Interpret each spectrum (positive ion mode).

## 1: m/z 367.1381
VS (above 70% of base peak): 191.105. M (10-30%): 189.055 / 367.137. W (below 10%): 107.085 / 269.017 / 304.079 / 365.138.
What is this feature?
Tentative composition C16H24NaO8+. RT 3.2 min.
Annotated peaks: 189.055 C11H9O3+ (C5H15NaO5 lost); 191.105 C10H16NaO2+ (C6H8O6 lost); 367.137 C16H24NaO8+ precursor

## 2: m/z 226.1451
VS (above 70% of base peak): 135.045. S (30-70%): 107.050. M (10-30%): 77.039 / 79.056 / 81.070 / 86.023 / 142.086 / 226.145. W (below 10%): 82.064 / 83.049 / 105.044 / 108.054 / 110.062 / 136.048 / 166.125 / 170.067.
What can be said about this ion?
Ion formula C12H20NO3+; adduct and structure open. RT 3.8 min.
Annotated peaks: 77.039 C6H5+ (C6H15NO3 lost); 79.056 C6H7+ (C6H13NO3 lost); 81.070 C6H9+ (C6H11NO3 lost); 82.064 C5H8N+ (C7H12O3 lost); 83.049 C5H7O+ (C7H13NO2 lost); 86.023 C3H4NO2+ (C9H16O lost); 107.050 C7H7O+ (C5H13NO2 lost); 142.086 C7H12NO2+ (C5H8O lost); 166.125 C10H16NO+ (C2H4O2 lost); 226.145 C12H20NO3+ precursor

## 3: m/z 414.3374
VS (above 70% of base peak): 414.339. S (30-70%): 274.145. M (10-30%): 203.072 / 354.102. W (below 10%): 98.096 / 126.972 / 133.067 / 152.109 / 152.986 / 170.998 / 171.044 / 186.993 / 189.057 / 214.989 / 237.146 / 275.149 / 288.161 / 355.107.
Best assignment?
Tentative composition C27H44NO2+. This scan alone may not settle the call. RT 4.2 min.

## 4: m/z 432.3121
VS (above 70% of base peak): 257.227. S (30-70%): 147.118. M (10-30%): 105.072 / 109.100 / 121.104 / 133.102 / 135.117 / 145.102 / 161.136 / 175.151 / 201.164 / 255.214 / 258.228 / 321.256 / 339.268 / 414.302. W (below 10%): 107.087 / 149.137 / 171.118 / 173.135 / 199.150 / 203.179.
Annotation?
Likely formula C26H41NO4 ([M+H]+, ion C26H42NO4+). Likely class: Steroids and steroid derivatives. RT 4.7 min.
Annotated peaks: 107.087 C8H11+; 133.102 C10H13+; 135.117 C10H15+; 145.102 C11H13+; 147.118 C11H15+; 171.118 C13H15+; 173.135 C13H17+; 199.150 C15H19+; 201.164 C15H21+; 203.179 C15H23+; 255.214 C19H27+ (C7H15NO4 lost); 257.227 C19H29+ (C7H13NO4 lost); 339.268 C24H35O+ (C2H7NO3 lost); 414.302 C26H40NO3+ (H2O lost)
Candidates for C26H41NO4 [M+H]+, with the chance of each: 18% CC(C=CC(=O)NCC(=O)O)C1CCC2C3CCC4CC(O)CCC4(C)C3CCC12C (in silico); 82% none of these

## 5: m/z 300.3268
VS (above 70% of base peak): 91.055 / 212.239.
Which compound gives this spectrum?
Tentative composition C19H42NO+. RT 6.4 min.

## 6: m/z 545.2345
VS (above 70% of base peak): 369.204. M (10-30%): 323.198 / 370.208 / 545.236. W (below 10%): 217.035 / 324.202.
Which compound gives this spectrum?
Likely formula C27H38O10 ([M+Na]+, ion C27H38NaO10+). RT 5.9 min.
Annotated peaks: 323.198 C20H28NaO2+; 369.204 C21H30NaO4+ (C6H8O6 lost); 545.236 C27H38NaO10+ precursor

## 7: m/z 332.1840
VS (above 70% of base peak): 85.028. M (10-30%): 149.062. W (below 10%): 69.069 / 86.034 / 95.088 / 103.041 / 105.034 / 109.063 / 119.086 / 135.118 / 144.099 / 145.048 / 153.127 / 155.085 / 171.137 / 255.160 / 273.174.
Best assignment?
Tentative composition C17H27NNaO4+. Another ion of the same compound would help confirm this. RT 4.2 min.
Annotated peaks: 69.069 C5H9+; 85.028 C4H5O2+; 105.034 C7H5O+; 109.063 C5H10NaO+; 119.086 C9H11+; 135.118 C10H15+ (C7H12NNaO4 lost); 145.048 C4H10NaO4+ (C13H17N lost); 149.062 C9H9O2+ (C8H18NNaO2 lost)

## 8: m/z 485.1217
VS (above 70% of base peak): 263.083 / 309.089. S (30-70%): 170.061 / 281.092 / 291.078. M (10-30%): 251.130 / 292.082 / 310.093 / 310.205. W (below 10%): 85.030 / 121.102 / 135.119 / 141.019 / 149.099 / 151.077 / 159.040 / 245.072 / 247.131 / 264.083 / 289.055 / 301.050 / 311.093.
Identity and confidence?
Likely formula C23H20N2O10 ([M+H]+, ion C23H21N2O10+). RT 3.8 min.
Annotated peaks: 85.030 C4H5O2+; 121.102 C9H13+; 159.040 C5H7N2O4+; 170.061 C11H8NO+; 263.083 C16H11N2O2+; 281.092 C16H13N2O3+; 291.078 C17H11N2O3+ (C6H10O7 lost); 309.089 C17H13N2O4+ (C6H8O6 lost)
Candidates for C23H20N2O10 [M+H]+, with the chance of each: 13% O=C(OC1OC(C(=O)O)C(O)C(O)C1O)c1cc2c([nH]c3ccccc32)c(-c2ccc(CO)o2)n1 (in silico); 3% O=C(O)c1cc2c3ccccc3n(C3OC(C(=O)O)C(O)C(O)C3O)c2c(-c2ccc(CO)o2)n1 (in silico); 84% none of these

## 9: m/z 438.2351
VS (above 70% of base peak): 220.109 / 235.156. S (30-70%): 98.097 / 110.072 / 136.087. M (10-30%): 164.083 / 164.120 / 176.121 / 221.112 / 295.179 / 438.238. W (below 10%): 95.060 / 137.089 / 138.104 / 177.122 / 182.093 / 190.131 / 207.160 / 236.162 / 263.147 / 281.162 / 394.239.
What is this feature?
Precursor loses C8H13NO5 to 235.156. Fragments with one fitting formula: 98.097 C6H12N+. RT 3.0 min.

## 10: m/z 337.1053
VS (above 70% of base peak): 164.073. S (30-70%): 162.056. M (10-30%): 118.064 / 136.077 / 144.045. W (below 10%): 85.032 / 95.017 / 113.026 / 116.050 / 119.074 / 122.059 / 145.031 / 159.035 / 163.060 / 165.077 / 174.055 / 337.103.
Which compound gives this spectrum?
Ion formula C18H18NaO5+; adduct and structure open. Another ion of the same compound would help confirm this. Much of the strong signal is not assigned to this ion. RT 2.7 min.

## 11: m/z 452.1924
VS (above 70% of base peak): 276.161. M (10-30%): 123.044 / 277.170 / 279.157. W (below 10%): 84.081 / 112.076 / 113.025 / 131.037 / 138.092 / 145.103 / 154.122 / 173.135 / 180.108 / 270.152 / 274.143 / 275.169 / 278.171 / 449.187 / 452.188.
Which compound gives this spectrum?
Likely formula C22H29NO9 ([M+H]+, ion C22H30NO9+). Likely class: Organooxygen compounds. RT 3.7 min.
Annotated peaks: 123.044 C7H7O2+; 138.092 C8H12NO+; 276.161 C16H22NO3+ (C6H8O6 lost)

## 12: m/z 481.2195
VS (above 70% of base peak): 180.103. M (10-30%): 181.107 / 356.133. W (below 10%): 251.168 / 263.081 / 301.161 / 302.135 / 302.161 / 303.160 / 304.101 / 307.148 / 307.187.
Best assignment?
Tentative composition C23H33N2O9+. Another ion of the same compound would help confirm this. RT 3.8 min.
Annotated peaks: 180.103 C10H14NO2+

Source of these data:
Species: Homo sapiens
Mass spectrometer: maXis
Study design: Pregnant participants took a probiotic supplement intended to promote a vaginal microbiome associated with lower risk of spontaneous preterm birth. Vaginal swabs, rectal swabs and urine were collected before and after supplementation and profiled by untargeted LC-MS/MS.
Treatment: after probiotic supplement
Method: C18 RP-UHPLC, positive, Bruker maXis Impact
Clinical group: pregnant
Material: urine
Study: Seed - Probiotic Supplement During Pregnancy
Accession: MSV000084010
